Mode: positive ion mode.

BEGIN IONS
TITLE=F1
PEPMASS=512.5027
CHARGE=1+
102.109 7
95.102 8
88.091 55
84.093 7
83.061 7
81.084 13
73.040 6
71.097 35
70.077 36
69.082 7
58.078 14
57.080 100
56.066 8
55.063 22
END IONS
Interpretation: By mass alone: 83.061 C4H7N2+, 73.040 C2H5N2O+. No confident formula. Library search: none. tR 3.0 min.

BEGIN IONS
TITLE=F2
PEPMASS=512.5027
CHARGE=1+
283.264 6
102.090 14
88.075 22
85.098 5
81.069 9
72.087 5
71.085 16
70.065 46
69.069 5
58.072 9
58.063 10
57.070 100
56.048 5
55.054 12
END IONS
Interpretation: Formula candidates: C32H66NO3+ (72% of fragment height). If C32H66NO3+: assigned ions: 283.264 C18H35O2+, 102.090 C5H12NO+, 88.075 C4H10NO+, 81.069 C6H9+, 71.085 C5H11+, 70.065 C4H8N+, 69.069 C5H9+, 57.070 C4H9+, 56.048 C3H6N+, 55.054 C4H7+. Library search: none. tR 3.1 min.

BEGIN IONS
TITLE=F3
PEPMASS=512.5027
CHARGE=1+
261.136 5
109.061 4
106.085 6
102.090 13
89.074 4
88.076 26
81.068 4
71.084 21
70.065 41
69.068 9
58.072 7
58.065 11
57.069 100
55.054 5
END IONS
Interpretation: Formula candidates: C32H66NO3+ (71% of fragment height). If C32H66NO3+: fragments: 106.085 C4H12NO2+, 102.090 C5H12NO+, 88.076 C4H10NO+, 71.084 C5H11+, 70.065 C4H8N+, 69.068 C5H9+, 58.065 C3H8N+, 57.069 C4H9+, 55.054 C4H7+. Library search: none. tR 3.1 min.

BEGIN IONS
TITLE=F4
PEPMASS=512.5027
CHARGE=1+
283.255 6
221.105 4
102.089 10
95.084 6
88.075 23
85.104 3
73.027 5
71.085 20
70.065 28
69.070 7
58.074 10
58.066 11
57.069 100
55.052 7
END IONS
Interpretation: Formula candidates: C32H66NO3+ (70% of fragment height). If C32H66NO3+: assigned ions: 102.089 C5H12NO+, 95.084 C7H11+, 88.075 C4H10NO+, 73.027 C3H5O2+, 71.085 C5H11+, 70.065 C4H8N+, 69.070 C5H9+, 58.066 C3H8N+, 57.069 C4H9+. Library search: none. tR 3.1 min.

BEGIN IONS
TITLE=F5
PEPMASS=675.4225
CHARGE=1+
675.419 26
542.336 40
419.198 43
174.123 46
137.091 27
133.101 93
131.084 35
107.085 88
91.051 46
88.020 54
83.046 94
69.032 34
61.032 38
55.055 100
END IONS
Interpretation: By mass alone: 133.101 C10H13+, 107.085 C8H11+, 55.055 C4H7+. No confident formula. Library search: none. tR 3.1 min.

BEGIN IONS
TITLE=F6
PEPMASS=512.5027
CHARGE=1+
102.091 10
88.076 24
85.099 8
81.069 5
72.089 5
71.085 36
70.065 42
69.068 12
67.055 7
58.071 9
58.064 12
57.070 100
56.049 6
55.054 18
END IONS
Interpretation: Formula candidates: C32H66NO3+ (72% of fragment height). If C32H66NO3+: fragments: 102.091 C5H12NO+, 88.076 C4H10NO+, 81.069 C6H9+, 71.085 C5H11+, 70.065 C4H8N+, 67.055 C5H7+, 58.064 C3H8N+, 57.070 C4H9+, 56.049 C3H6N+, 55.054 C4H7+. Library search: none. tR 3.1 min.

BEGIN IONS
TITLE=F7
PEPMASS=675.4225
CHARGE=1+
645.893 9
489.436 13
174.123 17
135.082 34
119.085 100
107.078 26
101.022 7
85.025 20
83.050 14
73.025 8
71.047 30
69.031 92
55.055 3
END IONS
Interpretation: By mass alone: 119.085 C9H11+, 83.050 C5H7O+. No confident formula. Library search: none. tR 3.2 min.

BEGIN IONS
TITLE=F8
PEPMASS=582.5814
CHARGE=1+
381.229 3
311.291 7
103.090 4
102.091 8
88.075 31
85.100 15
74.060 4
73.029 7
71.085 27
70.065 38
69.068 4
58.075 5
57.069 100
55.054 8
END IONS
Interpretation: Formula candidates: C37H76NO3+ (84% of fragment height). The first would be C37H75NO3 as [M+H]+. If C37H76NO3+: assigned ions: 311.291 C20H39O2+, 102.091 C5H12NO+, 88.075 C4H10NO+, 85.100 C6H13+, 73.029 C3H5O2+, 71.085 C5H11+, 70.065 C4H8N+, 57.069 C4H9+, 55.054 C4H7+. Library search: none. tR 3.2 min.

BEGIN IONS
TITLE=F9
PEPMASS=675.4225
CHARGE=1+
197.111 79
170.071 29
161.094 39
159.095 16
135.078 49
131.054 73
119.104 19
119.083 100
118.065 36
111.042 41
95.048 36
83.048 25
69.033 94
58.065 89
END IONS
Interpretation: By mass alone: 118.065 C8H8N+, 58.065 C3H8N+. No confident formula. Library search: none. tR 3.2 min.

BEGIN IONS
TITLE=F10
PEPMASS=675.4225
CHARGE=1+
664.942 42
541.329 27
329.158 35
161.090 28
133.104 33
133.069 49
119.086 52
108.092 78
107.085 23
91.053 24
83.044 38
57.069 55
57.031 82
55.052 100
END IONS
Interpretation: By mass alone: 119.086 C9H11+, 57.069 C4H9+. No confident formula. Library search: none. tR 3.2 min.

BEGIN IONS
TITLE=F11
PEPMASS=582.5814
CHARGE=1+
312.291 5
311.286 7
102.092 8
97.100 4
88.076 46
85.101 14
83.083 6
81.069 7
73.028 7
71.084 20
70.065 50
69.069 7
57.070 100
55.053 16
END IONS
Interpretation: Formula candidates: C37H76NO3+ (81% of fragment height). The first would be C37H75NO3 as [M+H]+. If C37H76NO3+: fragment formulas: 312.291 C19H38NO2+, 102.092 C5H12NO+, 97.100 C7H13+, 88.076 C4H10NO+, 85.101 C6H13+, 81.069 C6H9+, 73.028 C3H5O2+, 71.084 C5H11+, 70.065 C4H8N+, 69.069 C5H9+, 57.070 C4H9+, 55.053 C4H7+. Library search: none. tR 3.2 min.

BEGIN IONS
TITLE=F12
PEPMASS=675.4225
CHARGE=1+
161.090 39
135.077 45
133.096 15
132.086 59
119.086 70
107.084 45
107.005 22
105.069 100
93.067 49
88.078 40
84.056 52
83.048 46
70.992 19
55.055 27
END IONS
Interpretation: By mass alone: 161.090 C6H13N2O3+, 119.086 C9H11+, 55.055 C4H7+. No confident formula. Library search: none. tR 3.2 min.

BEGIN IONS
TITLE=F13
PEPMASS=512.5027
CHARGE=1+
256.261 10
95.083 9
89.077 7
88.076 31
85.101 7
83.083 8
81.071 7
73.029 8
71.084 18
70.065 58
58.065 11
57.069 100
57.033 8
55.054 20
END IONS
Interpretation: Formula candidates: C32H66NO3+ (82% of fragment height). If C32H66NO3+: fragments: 256.261 C16H34NO+, 88.076 C4H10NO+, 85.101 C6H13+, 81.071 C6H9+, 73.029 C3H5O2+, 71.084 C5H11+, 70.065 C4H8N+, 58.065 C3H8N+, 57.069 C4H9+, 57.033 C3H5O+, 55.054 C4H7+. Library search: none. tR 3.2 min.

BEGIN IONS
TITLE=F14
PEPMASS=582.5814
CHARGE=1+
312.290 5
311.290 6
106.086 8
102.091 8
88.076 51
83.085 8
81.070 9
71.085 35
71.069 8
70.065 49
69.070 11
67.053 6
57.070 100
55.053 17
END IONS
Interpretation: Formula candidates: C37H76NO3+ (87% of fragment height). The first would be C37H75NO3 as [M+H]+. If C37H76NO3+: main product ions: 312.290 C19H38NO2+, 106.086 C4H12NO2+, 102.091 C5H12NO+, 88.076 C4H10NO+, 83.085 C6H11+, 81.070 C6H9+, 71.085 C5H11+, 70.065 C4H8N+, 69.070 C5H9+, 67.053 C5H7+, 57.070 C4H9+, 55.053 C4H7+. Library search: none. tR 3.2 min.

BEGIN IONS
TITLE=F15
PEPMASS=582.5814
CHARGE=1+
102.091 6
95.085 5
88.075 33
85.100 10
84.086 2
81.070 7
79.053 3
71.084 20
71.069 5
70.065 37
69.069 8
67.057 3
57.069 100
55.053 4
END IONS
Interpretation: Formula candidates: C37H76NO3+ (78% of fragment height). The first would be C37H75NO3 as [M+H]+. If C37H76NO3+: assigned ions: 102.091 C5H12NO+, 95.085 C7H11+, 88.075 C4H10NO+, 85.100 C6H13+, 81.070 C6H9+, 71.084 C5H11+, 70.065 C4H8N+, 69.069 C5H9+, 57.069 C4H9+, 55.053 C4H7+. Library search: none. tR 3.2 min.

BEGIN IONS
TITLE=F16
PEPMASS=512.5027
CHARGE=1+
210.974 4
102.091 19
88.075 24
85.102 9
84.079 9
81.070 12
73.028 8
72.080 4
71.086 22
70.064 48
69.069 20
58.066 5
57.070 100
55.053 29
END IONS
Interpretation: Formula candidates: C32H66NO3+ (88% of fragment height). If C32H66NO3+: fragment formulas: 102.091 C5H12NO+, 88.075 C4H10NO+, 85.102 C6H13+, 81.070 C6H9+, 73.028 C3H5O2+, 72.080 C4H10N+, 71.086 C5H11+, 70.064 C4H8N+, 69.069 C5H9+, 58.066 C3H8N+, 57.070 C4H9+, 55.053 C4H7+. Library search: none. tR 3.2 min.

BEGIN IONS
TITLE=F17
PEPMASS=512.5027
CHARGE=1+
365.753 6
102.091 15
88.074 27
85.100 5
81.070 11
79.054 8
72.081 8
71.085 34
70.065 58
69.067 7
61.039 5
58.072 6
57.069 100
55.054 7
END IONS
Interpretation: Formula candidates: C32H66NO3+ (74% of fragment height). If C32H66NO3+: assigned ions: 102.091 C5H12NO+, 88.074 C4H10NO+, 85.100 C6H13+, 81.070 C6H9+, 79.054 C6H7+, 72.081 C4H10N+, 71.085 C5H11+, 70.065 C4H8N+, 57.069 C4H9+, 55.054 C4H7+. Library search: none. tR 3.2 min.

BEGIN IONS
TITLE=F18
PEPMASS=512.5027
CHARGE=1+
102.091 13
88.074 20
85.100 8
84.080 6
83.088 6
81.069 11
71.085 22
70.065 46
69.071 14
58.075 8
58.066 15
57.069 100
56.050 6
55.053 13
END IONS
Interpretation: Formula candidates: C32H66NO3+ (81% of fragment height). If C32H66NO3+: peaks explained: 102.091 C5H12NO+, 88.074 C4H10NO+, 85.100 C6H13+, 84.080 C5H10N+, 81.069 C6H9+, 71.085 C5H11+, 70.065 C4H8N+, 69.071 C5H9+, 58.066 C3H8N+, 57.069 C4H9+, 56.050 C3H6N+, 55.053 C4H7+. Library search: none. tR 3.2 min.

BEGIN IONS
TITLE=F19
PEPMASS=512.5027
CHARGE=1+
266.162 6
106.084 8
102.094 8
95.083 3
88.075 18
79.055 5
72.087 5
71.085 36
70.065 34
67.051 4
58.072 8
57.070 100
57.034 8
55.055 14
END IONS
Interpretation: Formula candidates: C32H66NO3+ (67% of fragment height). If C32H66NO3+: peaks explained: 88.075 C4H10NO+, 79.055 C6H7+, 71.085 C5H11+, 70.065 C4H8N+, 57.070 C4H9+, 57.034 C3H5O+, 55.055 C4H7+. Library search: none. tR 3.2 min.

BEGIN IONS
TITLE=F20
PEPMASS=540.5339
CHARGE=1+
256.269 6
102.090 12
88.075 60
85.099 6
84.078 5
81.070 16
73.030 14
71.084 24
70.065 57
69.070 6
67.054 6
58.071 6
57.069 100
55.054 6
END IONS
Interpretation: Formula candidates: C34H70NO3+ (75% of fragment height). The first would be C34H69NO3 as [M+H]+. If C34H70NO3+: peaks explained: 102.090 C5H12NO+, 88.075 C4H10NO+, 81.070 C6H9+, 73.030 C3H5O2+, 71.084 C5H11+, 70.065 C4H8N+, 69.070 C5H9+, 67.054 C5H7+, 57.069 C4H9+, 55.054 C4H7+. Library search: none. tR 3.2 min.

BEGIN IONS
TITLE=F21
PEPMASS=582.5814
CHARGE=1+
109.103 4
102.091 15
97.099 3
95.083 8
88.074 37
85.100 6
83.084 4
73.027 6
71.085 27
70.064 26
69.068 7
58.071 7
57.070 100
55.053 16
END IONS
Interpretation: Formula candidates: C37H76NO3+ (76% of fragment height). The first would be C37H75NO3 as [M+H]+. If C37H76NO3+: fragments: 102.091 C5H12NO+, 88.074 C4H10NO+, 85.100 C6H13+, 83.084 C6H11+, 73.027 C3H5O2+, 71.085 C5H11+, 70.064 C4H8N+, 57.070 C4H9+, 55.053 C4H7+. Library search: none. tR 3.3 min.

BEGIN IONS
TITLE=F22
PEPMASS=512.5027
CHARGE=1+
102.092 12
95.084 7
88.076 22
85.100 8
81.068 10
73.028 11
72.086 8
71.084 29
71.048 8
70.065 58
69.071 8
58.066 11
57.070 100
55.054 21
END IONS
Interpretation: Formula candidates: C32H66NO3+ (91% of fragment height). If C32H66NO3+: assigned ions: 102.092 C5H12NO+, 95.084 C7H11+, 88.076 C4H10NO+, 85.100 C6H13+, 81.068 C6H9+, 73.028 C3H5O2+, 71.084 C5H11+, 71.048 C4H7O+, 70.065 C4H8N+, 69.071 C5H9+, 58.066 C3H8N+, 57.070 C4H9+, 55.054 C4H7+. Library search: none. tR 3.3 min.

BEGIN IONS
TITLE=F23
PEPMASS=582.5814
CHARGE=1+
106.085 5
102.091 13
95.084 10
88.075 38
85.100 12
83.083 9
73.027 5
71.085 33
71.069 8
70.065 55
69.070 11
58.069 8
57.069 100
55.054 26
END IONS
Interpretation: Formula candidates: C37H76NO3+ (82% of fragment height). The first would be C37H75NO3 as [M+H]+. If C37H76NO3+: peaks explained: 106.085 C4H12NO2+, 102.091 C5H12NO+, 95.084 C7H11+, 88.075 C4H10NO+, 85.100 C6H13+, 73.027 C3H5O2+, 71.085 C5H11+, 70.065 C4H8N+, 69.070 C5H9+, 57.069 C4H9+, 55.054 C4H7+. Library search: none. tR 3.3 min.

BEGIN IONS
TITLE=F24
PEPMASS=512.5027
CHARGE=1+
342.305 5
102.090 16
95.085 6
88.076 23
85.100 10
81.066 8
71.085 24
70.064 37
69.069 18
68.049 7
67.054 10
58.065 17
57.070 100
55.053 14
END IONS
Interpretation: Formula candidates: C32H66NO3+ (82% of fragment height). If C32H66NO3+: main product ions: 102.090 C5H12NO+, 95.085 C7H11+, 88.076 C4H10NO+, 85.100 C6H13+, 71.085 C5H11+, 70.064 C4H8N+, 69.069 C5H9+, 68.049 C4H6N+, 67.054 C5H7+, 58.065 C3H8N+, 57.070 C4H9+, 55.053 C4H7+. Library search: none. tR 3.3 min.

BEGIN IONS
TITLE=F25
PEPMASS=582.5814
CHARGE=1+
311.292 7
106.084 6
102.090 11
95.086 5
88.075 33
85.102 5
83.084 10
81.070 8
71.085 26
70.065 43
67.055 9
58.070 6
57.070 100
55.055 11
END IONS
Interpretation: Formula candidates: C37H76NO3+ (89% of fragment height). The first would be C37H75NO3 as [M+H]+. If C37H76NO3+: main product ions: 311.292 C20H39O2+, 102.090 C5H12NO+, 95.086 C7H11+, 88.075 C4H10NO+, 85.102 C6H13+, 83.084 C6H11+, 81.070 C6H9+, 71.085 C5H11+, 70.065 C4H8N+, 67.055 C5H7+, 57.070 C4H9+, 55.055 C4H7+. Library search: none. tR 3.3 min.

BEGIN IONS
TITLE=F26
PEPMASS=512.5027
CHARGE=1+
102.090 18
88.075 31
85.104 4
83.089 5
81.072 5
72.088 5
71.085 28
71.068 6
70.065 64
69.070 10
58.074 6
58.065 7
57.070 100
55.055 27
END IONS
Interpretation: Formula candidates: C32H66NO3+ (69% of fragment height). If C32H66NO3+: fragments: 102.090 C5H12NO+, 88.075 C4H10NO+, 71.085 C5H11+, 70.065 C4H8N+, 69.070 C5H9+, 58.065 C3H8N+, 57.070 C4H9+, 55.055 C4H7+. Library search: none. tR 3.3 min.

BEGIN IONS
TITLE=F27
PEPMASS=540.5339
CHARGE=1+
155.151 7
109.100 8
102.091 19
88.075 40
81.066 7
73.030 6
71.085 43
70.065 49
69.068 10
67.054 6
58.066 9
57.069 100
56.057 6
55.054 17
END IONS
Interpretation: Formula candidates: C34H70NO3+ (84% of fragment height). The first would be C34H69NO3 as [M+H]+. If C34H70NO3+: assigned ions: 109.100 C8H13+, 102.091 C5H12NO+, 88.075 C4H10NO+, 73.030 C3H5O2+, 71.085 C5H11+, 70.065 C4H8N+, 69.068 C5H9+, 67.054 C5H7+, 58.066 C3H8N+, 57.069 C4H9+, 55.054 C4H7+. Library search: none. tR 3.3 min.

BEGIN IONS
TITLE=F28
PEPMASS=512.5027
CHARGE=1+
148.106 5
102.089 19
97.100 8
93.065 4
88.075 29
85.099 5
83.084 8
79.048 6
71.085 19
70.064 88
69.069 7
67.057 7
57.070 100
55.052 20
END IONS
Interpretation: Formula candidates: C32H66NO3+ (63% of fragment height). If C32H66NO3+: peaks explained: 97.100 C7H13+, 88.075 C4H10NO+, 83.084 C6H11+, 71.085 C5H11+, 70.064 C4H8N+, 69.069 C5H9+, 57.070 C4H9+. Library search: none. tR 3.3 min.

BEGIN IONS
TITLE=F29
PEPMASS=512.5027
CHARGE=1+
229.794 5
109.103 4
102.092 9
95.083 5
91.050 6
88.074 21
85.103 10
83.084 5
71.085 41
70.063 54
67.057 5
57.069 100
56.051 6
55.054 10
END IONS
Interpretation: Formula candidates: C32H66NO3+ (72% of fragment height). If C32H66NO3+: fragments: 102.092 C5H12NO+, 88.074 C4H10NO+, 83.084 C6H11+, 71.085 C5H11+, 70.063 C4H8N+, 57.069 C4H9+, 56.051 C3H6N+, 55.054 C4H7+. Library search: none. tR 3.3 min.

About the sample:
Source: Antarctic bacteria
Instrument: Agilent QTOF
Medium: M2
Title: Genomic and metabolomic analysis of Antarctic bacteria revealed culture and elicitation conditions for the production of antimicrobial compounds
